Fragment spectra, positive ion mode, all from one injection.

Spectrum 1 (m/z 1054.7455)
STRONG (over 30%): m/z 89.060 [C4H9O2+] 133.086 [C6H13O3+]
MEDIUM (10 to 30%): m/z 57.070 [C4H9+] 71.086 [C5H11+] 85.101 [C6H13+] 87.044 [C4H7O2+] 177.113 [C8H17O4+]
WEAK (up to 10%): m/z 73.065 [C4H9O+] 97.101 117.091 [C6H13O2+] 131.071 [C6H11O3+] 447.348
Annotation: Tentative composition C51H108NO20+. Likely class: Organooxygen compounds. Estimated probability 0.69. Eluted at 7.1 min.
Possible structures for C51H104O20 [M+NH4]+ (probability): CCCCCCCCCCCCCOCCOCCOCCOCCOCCOCCOCCOCCOCCOCCOCCOCCOCCOCCOCCOCCOCCOCCOCCO 0.24 | CC(C)CCCCCCCCCCOCCOCCOCCOCCOCCOCCOCCOCCOCCOCCOCCOCCOCCOCCOCCOCCOCCOCCOCCO 0.05 | not listed 0.71

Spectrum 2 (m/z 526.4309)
STRONG (over 30%): m/z 57.070 [C4H9+] 71.086 [C5H11+] 89.060 133.086
MEDIUM (10 to 30%): m/z 85.101 [C6H13+] 177.112 327.201 [C14H31O8+]
WEAK (up to 10%): m/z 69.070 73.065 83.086 87.044 99.117 [C7H15+] 113.133 117.091 221.139 239.149 283.175 509.405
Annotation: [M+NH4]+ of C27H56O8; a weak lead is CCCCCCCCCCCCCOCCOCCOCCOCCOCCOCCOCCO or something close to it. Likely class: Organooxygen compounds. Estimated probability 0.69. Eluted at 7.1 min.
Possible structures for C27H56O8 [M+NH4]+ (probability): CCCCCCCCCCCCCOCCOCCOCCOCCOCCOCCOCCO 0.69 | CC(C)CCCCCCCCCCOCCOCCOCCOCCOCCOCCOCCO 0.04 | not listed 0.27

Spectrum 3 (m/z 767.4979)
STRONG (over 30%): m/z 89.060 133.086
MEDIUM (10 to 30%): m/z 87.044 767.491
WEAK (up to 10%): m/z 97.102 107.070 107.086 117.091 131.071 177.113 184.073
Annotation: Small ions: 133.086 C6H13O3+, 89.060 C4H9O2+, 87.044 C4H7O2+. Eluted at 7.1 min.

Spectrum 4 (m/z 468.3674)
STRONG (over 30%): m/z 468.369
MEDIUM (10 to 30%): m/z 57.070 71.086 89.060 95.086 109.101 133.086 450.359
WEAK (up to 10%): m/z 67.055 69.070 81.070 83.086 85.101 90.063 154.123 172.133 296.258 432.347
Annotation: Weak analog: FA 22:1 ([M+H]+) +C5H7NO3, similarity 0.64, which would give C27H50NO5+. Mass differences fit H2O to 450.359, 2 H2O to 432.347. Small ions: 172.133 C9H18NO2+, 154.123 C9H16NO+, 133.086 C6H13O3+, 109.101 C8H13+, 95.086 C7H11+, 89.060 C4H9O2+, 85.101 C6H13+, 83.086 C6H11+, 81.070 C6H9+, 71.086 C5H11+, 69.070 C5H9+, 67.055 C5H7+, 57.070 C4H9+. Eluted at 7.2 min.

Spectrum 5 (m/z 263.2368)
STRONG (over 30%): m/z 57.070 [C4H9+] 67.055 [C5H7+] 81.070 [C6H9+] 95.086 [C7H11+] 109.101 [C8H13+] 133.101 [C10H13+] 245.226 [C18H29+ (H2O lost)] 263.237 [precursor]
MEDIUM (10 to 30%): m/z 69.070 [C5H9+] 71.086 [C5H11+] 93.070 [C7H9+] 107.086 [C8H11+] 119.086 [C9H11+] 121.101 123.117 [C9H15+] 135.117 [C10H15+] 147.117 [C11H15+] 161.133 [C12H17+]
Annotation: Ion formula C18H31O+; adduct and structure open. Likely class: Fatty Acyls. Estimated probability 1.00. Eluted at 7.2 min.

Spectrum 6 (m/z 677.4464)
STRONG (over 30%): m/z 677.446 [precursor]
MEDIUM (10 to 30%): m/z 195.004
WEAK (up to 10%): m/z 69.070 [C5H9+] 71.086 [C5H11+] 81.070 [C6H9+] 89.060 [C4H9O2+] 95.086 [C7H11+] 97.101 [C7H13+] 107.086 [C8H11+] 121.101 125.096 133.086 [C6H13O3+] 184.074 340.220 [C26H28+•] 340.723 442.213 505.353 [C30H49O6+] 619.441
Annotation: C33H66NaO12+; most likely C33H66O12 as [M+Na]+. No structure assigned. Another ion of the same compound would help confirm this. Estimated probability 0.86. Eluted at 7.2 min.

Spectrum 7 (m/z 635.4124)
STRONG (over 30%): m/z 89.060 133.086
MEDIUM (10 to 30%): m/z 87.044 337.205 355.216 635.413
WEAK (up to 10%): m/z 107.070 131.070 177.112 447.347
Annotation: Small ions: 133.086 C6H13O3+, 89.060 C4H9O2+, 87.044 C4H7O2+. Eluted at 7.2 min.

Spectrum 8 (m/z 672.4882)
STRONG (over 30%): m/z 57.070 [C4H9+] 71.086 [C5H11+] 85.101 [C6H13+] 89.060 [C4H9O2+] 103.039 [C4H7O3+] 133.086 [C6H13O3+]
MEDIUM (10 to 30%): m/z 59.050 [C3H7O+] 87.044 [C4H7O2+] 97.101 [C7H13+] 131.070 [C6H11O3+] 177.113 [C8H17O4+]
WEAK (up to 10%): m/z 69.070 [C5H9+] 73.065 [C4H9O+] 83.086 [C6H11+] 103.075 [C5H11O2+] 117.091 [C6H13O2+] 147.065 [C6H11O4+] 227.129 [C12H19O4+]
Annotation: [M+NH4]+ of C33H66O12; a weak lead is CCCCCCCCCCCCCOCCOCCOCCOCCOCCOCCOCCOCCOCCOCC(=O)O or something close to it. Likely class: Carboxylic acids and derivatives. Estimated probability 0.53. Eluted at 7.2 min.
Possible structures for C33H66O12 [M+NH4]+ (probability): CCCCCCCCCCCCCOCCOCCOCCOCCOCCOCCOCCOCCOCCOCC(=O)O 0.53 | not listed 0.47

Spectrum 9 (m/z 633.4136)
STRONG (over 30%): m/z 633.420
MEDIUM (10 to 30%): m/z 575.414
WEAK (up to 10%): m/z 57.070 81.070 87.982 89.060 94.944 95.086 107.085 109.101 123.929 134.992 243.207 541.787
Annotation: Small ions: 109.101 C8H13+, 107.085 C8H11+, 95.086 C7H11+, 89.060 C4H9O2+, 81.070 C6H9+, 57.070 C4H9+. Eluted at 7.2 min.

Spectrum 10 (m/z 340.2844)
STRONG (over 30%): m/z 60.045 [C2H6NO+] 89.060 133.086 280.263 [C18H34NO+ (C2H4O2 lost)] 298.274 [C18H36NO2+ (C2H2O lost)] 340.285 [precursor]
MEDIUM (10 to 30%): m/z 57.070 [C4H9+] 69.070 [C5H9+] 71.086 [C5H11+] 73.029 [C3H5O2+] 80.055 81.070 [C6H9+] 83.086 [C6H11+] 95.085 [C7H11+] 97.101 [C7H13+] 109.101 [C8H13+] 142.159 [C9H20N+] 249.117
Annotation: C20H38NO3+; most likely C20H37NO3 as [M+H]+. No structure assigned. Likely class: Fatty Acyls. Estimated probability 0.74. Eluted at 7.3 min.

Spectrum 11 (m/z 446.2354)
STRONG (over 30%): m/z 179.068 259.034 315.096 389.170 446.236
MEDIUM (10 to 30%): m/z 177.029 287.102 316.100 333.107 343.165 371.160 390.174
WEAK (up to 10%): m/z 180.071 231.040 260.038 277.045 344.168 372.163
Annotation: Tentative composition C20H39NaO7P+. What was isolated is the M+1 isotope of that ion. Estimated probability 0.74. Eluted at 7.3 min.

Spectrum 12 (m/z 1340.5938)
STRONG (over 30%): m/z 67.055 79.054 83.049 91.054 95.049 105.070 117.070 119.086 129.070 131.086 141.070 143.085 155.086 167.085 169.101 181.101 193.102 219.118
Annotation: Small ions: 169.101 C13H13+, 155.086 C12H11+, 143.085 C11H11+, 141.070 C11H9+, 131.086 C10H11+, 129.070 C10H9+, 119.086 C9H11+, 117.070 C9H9+, 105.070 C8H9+, 95.049 C6H7O+, 91.054 C7H7+, 83.049 C5H7O+, 79.054 C6H7+, 67.055 C5H7+. Eluted at 7.4 min.

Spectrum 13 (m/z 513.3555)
STRONG (over 30%): m/z 57.070 [C4H9+] 71.086 [C5H11+] 81.070 [C6H9+] 89.060 90.063 95.086 [C7H11+] 107.085 [C8H11+] 109.101 [C8H13+] 119.085 [C9H11+] 121.101 133.101 [C10H13+] 135.117 [C10H15+] 185.133 [C14H17+] 189.164 [C14H21+] 191.180 [C14H23+]
MEDIUM (10 to 30%): m/z 83.086 [C6H11+] 159.117 [C12H15+] 203.143 [C14H19O+]
Annotation: C30H50NaO5+; most likely C30H50O5 as [M+Na]+. No structure assigned. Estimated probability 0.73. Eluted at 7.4 min.

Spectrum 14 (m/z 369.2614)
STRONG (over 30%): m/z 369.261 [precursor]
WEAK (up to 10%): m/z 55.055 [C4H7+] 57.070 [C4H9+] 69.070 [C5H9+] 71.086 [C5H11+] 81.070 [C6H9+] 83.086 [C6H11+] 95.086 [C7H11+] 97.101 [C7H13+] 105.033 [C7H5O+] 107.086 [C8H11+] 109.101 [C8H13+] 121.101 123.081 [C8H11O+] 123.117 [C9H15+] 125.096 163.075 189.112 [C9H17O4+]
Annotation: C19H38NaO5+; most likely C19H38O5 as [M+Na]+. No structure assigned. Another ion of the same compound would help confirm this. Estimated probability 0.80. Eluted at 7.4 min.

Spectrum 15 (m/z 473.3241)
STRONG (over 30%): m/z 107.086 [C8H11+] 167.107 [C10H15O2+] 473.324 [precursor]
MEDIUM (10 to 30%): m/z 95.086 [C7H11+] 121.101
WEAK (up to 10%): m/z 57.070 [C4H9+] 71.086 [C5H11+] 81.070 [C6H9+] 83.086 [C6H11+] 89.060 93.070 [C7H9+] 97.101 [C7H13+] 109.101 [C8H13+] 135.117 [C10H15+] 137.133 [C10H17+] 149.096 [C10H13O+] 157.101 [C12H13+] 161.132 [C12H17+]
Annotation: Tentative composition C27H46NaO5+. Estimated probability 0.59. Eluted at 7.5 min.

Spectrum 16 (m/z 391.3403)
STRONG (over 30%): m/z 57.070 [C4H9+] 71.086 [C5H11+] 85.101 [C6H13+] 89.060 133.086 195.123 [C8H19O5+]
MEDIUM (10 to 30%): m/z 69.070 [C5H9+] 81.070 [C6H9+] 87.044 [C4H7O2+] 95.086 [C7H11+] 103.039 [C4H7O3+] 109.102 [C8H13+] 391.337
WEAK (up to 10%): m/z 107.070 [C4H11O3+] 149.023 159.118 [C12H15+] 163.096 [C7H15O4+] 177.113
Annotation: [M+H]+ of C22H46O5; a weak lead is 2-[2-[2-(2-tetradecoxyethoxy)ethoxy]ethoxy]ethanol, CCCCCCCCCCCCCCOCCOCCOCCOCCO or something close to it. Likely class: Organooxygen compounds. Estimated probability 0.62. Eluted at 7.5 min.
Possible structures for C22H46O5 [M+H]+ (probability): 2-[2-[2-(2-tetradecoxyethoxy)ethoxy]ethoxy]ethanol, CCCCCCCCCCCCCCOCCOCCOCCOCCO 0.62 | not listed 0.38

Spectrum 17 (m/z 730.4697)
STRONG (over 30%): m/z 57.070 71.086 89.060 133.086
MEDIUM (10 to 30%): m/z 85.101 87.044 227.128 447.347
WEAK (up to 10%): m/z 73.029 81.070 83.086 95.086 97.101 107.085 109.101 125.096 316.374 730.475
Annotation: Small ions: 133.086 C6H13O3+, 109.101 C8H13+, 107.085 C8H11+, 97.101 C7H13+, 95.086 C7H11+, 89.060 C4H9O2+, 87.044 C4H7O2+, 85.101 C6H13+, 83.086 C6H11+, 81.070 C6H9+, 73.029 C3H5O2+, 71.086 C5H11+, 57.070 C4H9+. Eluted at 7.5 min.

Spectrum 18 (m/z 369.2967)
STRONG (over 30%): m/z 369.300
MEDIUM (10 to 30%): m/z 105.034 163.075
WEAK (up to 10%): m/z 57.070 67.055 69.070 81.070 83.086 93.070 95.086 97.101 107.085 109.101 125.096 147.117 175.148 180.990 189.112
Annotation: Small ions: 147.117 C11H15+, 109.101 C8H13+, 107.085 C8H11+, 97.101 C7H13+, 95.086 C7H11+, 93.070 C7H9+, 83.086 C6H11+, 81.070 C6H9+, 69.070 C5H9+, 67.055 C5H7+, 57.070 C4H9+. Eluted at 7.5 min.

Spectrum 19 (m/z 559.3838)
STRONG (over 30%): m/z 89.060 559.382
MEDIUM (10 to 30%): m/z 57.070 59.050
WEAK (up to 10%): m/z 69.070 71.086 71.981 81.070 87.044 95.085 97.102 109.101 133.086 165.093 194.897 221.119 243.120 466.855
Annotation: Ranked ion formulas (unconfirmed): C30H55O9+ (score 0.55, explains 64%). Top candidate: [M+H]+ of C30H54O9. If C30H55O9+: fragments: 133.086 C6H13O3+, 109.101 C8H13+, 97.102 C7H13+, 95.085 C7H11+, 89.060 C4H9O2+, 87.044 C4H7O2+, 81.070 C6H9+, 71.086 C5H11+, 69.070 C5H9+, 59.050 C3H7O+, 57.070 C4H9+. Eluted at 7.5 min.

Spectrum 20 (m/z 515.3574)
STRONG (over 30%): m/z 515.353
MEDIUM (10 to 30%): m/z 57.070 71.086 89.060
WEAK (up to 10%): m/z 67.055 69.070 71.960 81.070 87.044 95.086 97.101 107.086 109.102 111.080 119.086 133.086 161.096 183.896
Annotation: Ranked ion formulas (unconfirmed): C28H51O8+ (score 0.79, explains 92%). Top candidate: [M+H]+ of C28H50O8. If C28H51O8+: fragment formulas: 161.096 C11H13O+, 119.086 C9H11+, 111.080 C7H11O+, 109.102 C8H13+, 107.086 C8H11+, 97.101 C7H13+, 95.086 C7H11+, 87.044 C4H7O2+, 81.070 C6H9+, 71.086 C5H11+, 69.070 C5H9+, 67.055 C5H7+, 57.070 C4H9+. Eluted at 7.5 min.

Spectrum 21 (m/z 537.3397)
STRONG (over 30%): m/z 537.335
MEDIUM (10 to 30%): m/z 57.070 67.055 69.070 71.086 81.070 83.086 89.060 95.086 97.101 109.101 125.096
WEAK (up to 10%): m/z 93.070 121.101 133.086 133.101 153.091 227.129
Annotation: Ranked ion formulas (unconfirmed): C28H50NaO8+ (score 0.30, explains 97%). Small ions: 133.101 C10H13+, 133.086 C6H13O3+, 109.101 C8H13+, 97.101 C7H13+, 95.086 C7H11+, 93.070 C7H9+, 89.060 C4H9O2+, 83.086 C6H11+, 81.070 C6H9+, 71.086 C5H11+, 69.070 C5H9+, 67.055 C5H7+, 57.070 C4H9+. Eluted at 7.6 min.

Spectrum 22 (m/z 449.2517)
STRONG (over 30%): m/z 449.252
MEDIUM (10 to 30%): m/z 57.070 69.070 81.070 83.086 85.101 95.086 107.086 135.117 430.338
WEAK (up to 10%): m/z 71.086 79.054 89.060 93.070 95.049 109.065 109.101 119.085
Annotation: Ranked ion formulas (unconfirmed): C25H37O7+ (score 0.19, explains 91%). Small ions: 135.117 C10H15+, 119.085 C9H11+, 109.101 C8H13+, 109.065 C7H9O+, 107.086 C8H11+, 95.086 C7H11+, 95.049 C6H7O+, 93.070 C7H9+, 89.060 C4H9O2+, 85.101 C6H13+, 83.086 C6H11+, 81.070 C6H9+, 79.054 C6H7+, 71.086 C5H11+, 69.070 C5H9+, 57.070 C4H9+. Eluted at 7.6 min.

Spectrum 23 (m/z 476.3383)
STRONG (over 30%): m/z 156.066 [C7H10NO3+]
MEDIUM (10 to 30%): m/z 69.070 [C5H9+] 81.070 [C6H9+] 89.060 95.086 [C7H11+] 109.101 [C8H13+] 135.117 [C10H15+] 138.055 303.269 [C21H35O+] 457.327 458.331 476.344
WEAK (up to 10%): m/z 57.070 [C4H9+] 71.086 [C5H11+] 121.101 124.076 149.133 [C11H17+] 414.338 [C27H44NO2+ (CH2O3 lost)]
Annotation: Tentative composition C28H46NO5+. This spectrum alone may not be enough to confirm it. Estimated probability 0.56. Eluted at 7.6 min.

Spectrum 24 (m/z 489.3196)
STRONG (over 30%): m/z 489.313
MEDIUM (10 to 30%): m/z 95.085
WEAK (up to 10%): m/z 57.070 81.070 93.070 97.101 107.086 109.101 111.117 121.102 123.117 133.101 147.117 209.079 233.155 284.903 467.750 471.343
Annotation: Small ions: 147.117 C11H15+, 133.101 C10H13+, 123.117 C9H15+, 111.117 C8H15+, 109.101 C8H13+, 107.086 C8H11+, 97.101 C7H13+, 95.085 C7H11+, 93.070 C7H9+, 81.070 C6H9+, 57.070 C4H9+. Eluted at 7.7 min.

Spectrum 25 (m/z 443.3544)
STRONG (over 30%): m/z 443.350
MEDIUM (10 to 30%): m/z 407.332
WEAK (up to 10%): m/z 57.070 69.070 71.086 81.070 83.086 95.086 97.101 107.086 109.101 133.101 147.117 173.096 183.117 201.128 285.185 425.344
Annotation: Mass differences fit H2O to 425.344. Small ions: 147.117 C11H15+, 133.101 C10H13+, 109.101 C8H13+, 107.086 C8H11+, 97.101 C7H13+, 95.086 C7H11+, 83.086 C6H11+, 81.070 C6H9+, 71.086 C5H11+, 69.070 C5H9+, 57.070 C4H9+. Eluted at 7.7 min.

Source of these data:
Species: Homo sapiens
Acquired on: Q Exactive
This injection: swab type: S3; method: C18 RP-UHPLC Q Exactive positive; extract: 90% ethanol; material: feces
Project: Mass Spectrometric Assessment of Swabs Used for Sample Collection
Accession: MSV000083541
